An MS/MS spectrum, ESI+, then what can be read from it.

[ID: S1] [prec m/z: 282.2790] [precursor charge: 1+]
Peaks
55.0548 -> I=34 "C4H7+"
56.9365 -> I=10
57.0704 -> I=43 "C4H9+"
67.0547 -> I=11 "C5H7+"
68.8983 -> I=11
69.0703 -> I=41 "C5H9+"
71.0860 -> I=31 "C5H11+"
73.0287 -> I=19
81.0702 -> I=39 "C6H9+"
83.0858 -> I=45 "C6H11+ (C12H25NO lost)"
85.8710 -> I=14
89.0598 -> I=15
91.8931 -> I=13
93.0701 -> I=19 "C7H9+ (C11H27NO lost)"
95.0856 -> I=49 "C7H11+ (C11H25NO lost)"
96.0402 -> I=12
97.1015 -> I=25 "C7H13+ (C11H23NO lost)"
102.9403 -> I=13
105.0338 -> I=17
109.1014 -> I=32 "C8H13+ (C10H23NO lost)"
111.1170 -> I=14 "C8H15+ (C10H21NO lost)"
123.1172 -> I=18 "C9H15+ (C9H21NO lost)"
176.1015 -> I=16
190.0653 -> I=14
200.2007 -> I=16 "C12H26NO+ (C6H10 lost)"
225.1028 -> I=16
226.1068 -> I=20
238.1234 -> I=16
240.1261 -> I=23
253.0975 -> I=100
254.1004 -> I=19
255.1497 -> I=22
278.2441 -> I=16
282.2787 -> I=64 "precursor"
Best ion formula, uncertain: C18H36NO+. Estimated probability 0.79. tR 355 s.

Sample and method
Species: Mus musculus
MS platform: Q Exactive
This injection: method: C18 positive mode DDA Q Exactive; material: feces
Study: Maternal Infant Mouse Antibiotics
